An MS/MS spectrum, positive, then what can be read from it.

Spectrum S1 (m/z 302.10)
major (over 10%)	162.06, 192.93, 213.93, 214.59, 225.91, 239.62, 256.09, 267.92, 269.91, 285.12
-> Best ion formula, uncertain: C14H17NNaO5+. This spectrum alone may not be enough to confirm it. Observed at 21.1 min.

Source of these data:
Organism or sample type: Mus musculus
MS platform: maXis
Material: intestine
Dataset: Autism MIA mouse model 20140808
